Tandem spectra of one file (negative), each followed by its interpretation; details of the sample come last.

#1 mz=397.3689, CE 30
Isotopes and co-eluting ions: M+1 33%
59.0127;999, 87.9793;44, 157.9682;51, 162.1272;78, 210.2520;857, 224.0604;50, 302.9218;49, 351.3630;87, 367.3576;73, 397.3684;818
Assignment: Ion formula C25H49O3-; adduct and structure open. Elutes at 20.4 min.

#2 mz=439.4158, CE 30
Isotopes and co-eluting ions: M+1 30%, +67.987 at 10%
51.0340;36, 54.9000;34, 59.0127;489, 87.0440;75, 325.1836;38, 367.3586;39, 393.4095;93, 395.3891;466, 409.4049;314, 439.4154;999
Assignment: Ion formula C28H55O3-; adduct and structure open. Elutes at 20.3 min.
Assigned peaks: 87.0440 C4H7O2- | 393.4095 C27H53O- | 395.3891 C26H51O2- | 409.4049 C27H53O2- | 439.4154 C28H55O3- precursor

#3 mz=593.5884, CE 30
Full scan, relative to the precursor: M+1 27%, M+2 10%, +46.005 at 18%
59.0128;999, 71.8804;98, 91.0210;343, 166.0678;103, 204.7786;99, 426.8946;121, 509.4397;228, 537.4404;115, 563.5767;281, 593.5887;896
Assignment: Ion formula probably C39H77O3-. Elutes at 20.4 min.
Assigned peaks: 59.0128 C2H3O2- | 563.5767 C38H75O2- | 593.5887 C39H77O3- precursor

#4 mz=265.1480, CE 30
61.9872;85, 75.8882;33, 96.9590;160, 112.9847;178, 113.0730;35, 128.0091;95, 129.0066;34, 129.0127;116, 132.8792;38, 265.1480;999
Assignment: Ion formula C12H25O4S-; adduct and structure open. The spectrum may be mixed. Elutes at 20.3 min.

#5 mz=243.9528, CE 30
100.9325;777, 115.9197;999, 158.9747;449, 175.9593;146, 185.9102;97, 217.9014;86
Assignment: Likely inorganic or metal-containing ion. Elutes at 20.2 min.

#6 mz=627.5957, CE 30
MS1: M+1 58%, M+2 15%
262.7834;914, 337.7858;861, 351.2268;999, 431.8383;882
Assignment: Likely inorganic or metal-containing ion. Elutes at 20.3 min.

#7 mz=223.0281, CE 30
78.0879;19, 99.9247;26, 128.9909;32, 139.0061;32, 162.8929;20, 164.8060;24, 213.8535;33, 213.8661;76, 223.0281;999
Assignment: Likely inorganic or metal-containing ion. Elutes at 20.4 min.

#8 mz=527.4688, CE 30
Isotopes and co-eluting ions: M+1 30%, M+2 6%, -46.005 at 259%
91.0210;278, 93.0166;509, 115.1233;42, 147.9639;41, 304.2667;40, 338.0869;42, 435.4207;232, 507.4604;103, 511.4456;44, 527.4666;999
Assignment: Ion formula probably C32H63O5-. Another ion of the same compound would help confirm this. Elutes at 20.3 min.

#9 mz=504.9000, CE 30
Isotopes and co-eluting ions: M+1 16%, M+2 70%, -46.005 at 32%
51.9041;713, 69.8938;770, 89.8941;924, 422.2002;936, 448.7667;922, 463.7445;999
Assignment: Likely inorganic or metal-containing ion. Elutes at 20.2 min.

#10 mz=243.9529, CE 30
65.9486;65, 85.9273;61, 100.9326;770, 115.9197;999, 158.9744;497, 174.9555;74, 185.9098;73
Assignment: Likely inorganic or metal-containing ion. Elutes at 20.4 min.

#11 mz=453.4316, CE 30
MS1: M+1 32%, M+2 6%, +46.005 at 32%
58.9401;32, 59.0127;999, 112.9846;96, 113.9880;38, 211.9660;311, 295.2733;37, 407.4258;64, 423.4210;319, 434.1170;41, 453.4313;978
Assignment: Ion formula C29H57O3-; adduct and structure open. Elutes at 20.4 min.

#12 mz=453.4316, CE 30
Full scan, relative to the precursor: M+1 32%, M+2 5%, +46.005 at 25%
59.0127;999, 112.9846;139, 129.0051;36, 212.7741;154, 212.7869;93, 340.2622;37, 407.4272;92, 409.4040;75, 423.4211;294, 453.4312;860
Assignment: Ion formula C29H57O3-; adduct and structure open. Elutes at 20.2 min.

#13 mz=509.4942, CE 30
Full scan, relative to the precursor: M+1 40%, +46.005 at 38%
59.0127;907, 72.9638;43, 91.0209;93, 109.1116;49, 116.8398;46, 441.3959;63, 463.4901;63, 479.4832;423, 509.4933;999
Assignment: Ion formula probably C33H65O3-. Elutes at 20.2 min.

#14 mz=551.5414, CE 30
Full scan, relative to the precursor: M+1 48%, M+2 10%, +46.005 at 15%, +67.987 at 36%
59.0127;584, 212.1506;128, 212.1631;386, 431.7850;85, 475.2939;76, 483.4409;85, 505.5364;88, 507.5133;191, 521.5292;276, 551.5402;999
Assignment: Ion formula probably C36H71O3-. Elutes at 20.3 min.

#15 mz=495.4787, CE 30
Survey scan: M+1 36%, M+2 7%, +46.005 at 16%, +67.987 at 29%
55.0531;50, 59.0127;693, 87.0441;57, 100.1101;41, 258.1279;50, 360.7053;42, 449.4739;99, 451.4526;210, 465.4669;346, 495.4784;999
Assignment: Ion formula C32H63O3-; adduct and structure open. Elutes at 20.5 min.

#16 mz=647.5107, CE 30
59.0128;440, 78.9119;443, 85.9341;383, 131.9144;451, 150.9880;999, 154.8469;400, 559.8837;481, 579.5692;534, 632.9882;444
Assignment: Likely inorganic or metal-containing ion. The spectrum may be mixed. Elutes at 20.1 min.

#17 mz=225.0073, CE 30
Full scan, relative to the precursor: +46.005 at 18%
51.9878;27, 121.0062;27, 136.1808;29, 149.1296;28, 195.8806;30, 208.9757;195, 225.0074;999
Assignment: Ion formula probably C9H6ClN2O3-. Elutes at 20.5 min.

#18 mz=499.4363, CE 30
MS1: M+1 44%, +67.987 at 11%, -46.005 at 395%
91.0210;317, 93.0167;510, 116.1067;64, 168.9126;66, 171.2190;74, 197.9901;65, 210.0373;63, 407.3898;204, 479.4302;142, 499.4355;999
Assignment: Ion formula probably C30H59O5-. Another ion of the same compound would help confirm this. Elutes at 20.4 min.

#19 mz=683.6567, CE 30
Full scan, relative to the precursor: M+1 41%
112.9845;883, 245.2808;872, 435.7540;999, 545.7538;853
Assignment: Likely inorganic or metal-containing ion. Elutes at 20.3 min.

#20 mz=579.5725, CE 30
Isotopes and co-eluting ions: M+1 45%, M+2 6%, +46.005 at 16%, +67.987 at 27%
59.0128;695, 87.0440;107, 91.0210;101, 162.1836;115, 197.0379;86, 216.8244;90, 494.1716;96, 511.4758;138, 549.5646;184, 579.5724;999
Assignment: Ion formula probably C38H75O3-. Elutes at 20.3 min.

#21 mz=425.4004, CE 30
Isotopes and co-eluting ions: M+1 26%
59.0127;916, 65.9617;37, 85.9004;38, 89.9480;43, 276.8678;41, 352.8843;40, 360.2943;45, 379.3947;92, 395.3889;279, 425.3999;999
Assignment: Ion formula C27H53O3-; adduct and structure open. Elutes at 20.5 min.

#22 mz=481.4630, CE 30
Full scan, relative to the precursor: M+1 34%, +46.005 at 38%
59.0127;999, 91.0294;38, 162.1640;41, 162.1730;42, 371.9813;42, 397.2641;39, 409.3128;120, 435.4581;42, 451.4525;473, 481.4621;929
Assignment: Ion formula C31H61O3-; adduct and structure open. Elutes at 20.2 min.

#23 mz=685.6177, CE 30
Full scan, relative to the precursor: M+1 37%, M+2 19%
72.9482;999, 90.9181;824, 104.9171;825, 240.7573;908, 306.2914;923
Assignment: Likely inorganic or metal-containing ion. Elutes at 20.5 min.

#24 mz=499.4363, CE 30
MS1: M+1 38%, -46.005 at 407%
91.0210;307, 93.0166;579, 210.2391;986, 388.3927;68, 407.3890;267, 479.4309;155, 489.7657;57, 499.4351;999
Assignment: Ion formula C30H59O5-; adduct and structure open. Another ion of the same compound would help confirm this. Much of the strong signal is not assigned to this ion. Elutes at 20.2 min.

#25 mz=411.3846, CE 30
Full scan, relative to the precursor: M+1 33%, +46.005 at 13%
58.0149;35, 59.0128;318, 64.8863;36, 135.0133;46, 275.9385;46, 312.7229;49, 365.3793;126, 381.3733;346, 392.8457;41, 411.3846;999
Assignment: Losses from the precursor: CH2O to 381.3733, CH2O2 to 365.3793. Elutes at 20.4 min.

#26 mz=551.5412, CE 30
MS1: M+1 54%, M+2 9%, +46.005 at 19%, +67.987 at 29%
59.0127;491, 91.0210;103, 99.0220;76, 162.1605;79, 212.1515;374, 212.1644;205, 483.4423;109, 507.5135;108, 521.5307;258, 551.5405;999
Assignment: Ion formula probably C36H71O3-. Elutes at 20.5 min.

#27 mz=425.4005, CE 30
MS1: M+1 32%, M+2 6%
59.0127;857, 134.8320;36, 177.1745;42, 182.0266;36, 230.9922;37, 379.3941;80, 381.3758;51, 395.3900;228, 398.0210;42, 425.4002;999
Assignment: Ion formula C27H53O3-; adduct and structure open. Elutes at 20.3 min.

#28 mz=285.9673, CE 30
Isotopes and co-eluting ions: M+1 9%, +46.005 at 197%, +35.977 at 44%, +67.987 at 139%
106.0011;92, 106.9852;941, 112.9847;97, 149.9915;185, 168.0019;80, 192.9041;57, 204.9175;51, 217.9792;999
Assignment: Likely inorganic or metal-containing ion. Elutes at 20.4 min.

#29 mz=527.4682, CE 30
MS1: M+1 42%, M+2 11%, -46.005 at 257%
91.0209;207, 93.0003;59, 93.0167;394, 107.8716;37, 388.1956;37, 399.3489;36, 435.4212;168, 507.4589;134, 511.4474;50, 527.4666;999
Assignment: Ion formula probably C32H63O5-. Another ion of the same compound would help confirm this. Elutes at 20.1 min.

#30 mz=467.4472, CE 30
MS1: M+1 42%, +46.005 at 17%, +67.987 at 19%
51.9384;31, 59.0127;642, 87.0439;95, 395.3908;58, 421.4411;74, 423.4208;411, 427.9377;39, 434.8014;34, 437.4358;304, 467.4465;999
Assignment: Ion formula C30H59O3-; adduct and structure open. Elutes at 20.1 min.
Assigned peaks: 421.4411 C29H57O- | 423.4208 C28H55O2- | 437.4358 C29H57O2- | 467.4465 C30H59O3- precursor

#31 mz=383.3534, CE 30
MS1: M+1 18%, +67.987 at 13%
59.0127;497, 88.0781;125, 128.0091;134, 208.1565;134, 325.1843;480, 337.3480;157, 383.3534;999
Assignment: Ion formula C24H47O3-; adduct and structure open. Elutes at 20.3 min.

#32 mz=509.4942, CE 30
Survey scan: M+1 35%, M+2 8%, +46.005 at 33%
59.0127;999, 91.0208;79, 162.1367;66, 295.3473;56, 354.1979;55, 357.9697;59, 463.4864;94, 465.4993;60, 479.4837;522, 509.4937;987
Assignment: Ion formula probably C33H65O3-. Elutes at 20.3 min.
Assigned peaks: 59.0127 C2H3O2- | 463.4864 C32H63O- | 479.4837 C32H63O2- | 509.4937 C33H65O3- precursor

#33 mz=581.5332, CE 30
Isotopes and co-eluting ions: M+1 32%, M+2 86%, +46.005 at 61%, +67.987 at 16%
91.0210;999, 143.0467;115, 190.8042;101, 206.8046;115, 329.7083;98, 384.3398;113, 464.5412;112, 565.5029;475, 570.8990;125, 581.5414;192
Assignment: Likely inorganic or metal-containing ion. Elutes at 20.3 min.

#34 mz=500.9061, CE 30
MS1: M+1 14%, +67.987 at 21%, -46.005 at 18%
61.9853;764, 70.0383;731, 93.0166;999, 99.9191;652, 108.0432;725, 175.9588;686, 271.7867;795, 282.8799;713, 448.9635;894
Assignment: Likely inorganic or metal-containing ion. Elutes at 20.5 min.

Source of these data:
Acquired on: Thermo Q Exactive HF-X Orbitrap
Sample: run type: pooled QC; method: reversed phase C30, polarity switching; sec fraction: QC Pool; material: Blood (plasma); chromatography: Reversed phase; Thermo Accucore C30 (150 x 2.1 mm, 2.6 µm); sample source: Plasma VLDL Fraction
Dataset: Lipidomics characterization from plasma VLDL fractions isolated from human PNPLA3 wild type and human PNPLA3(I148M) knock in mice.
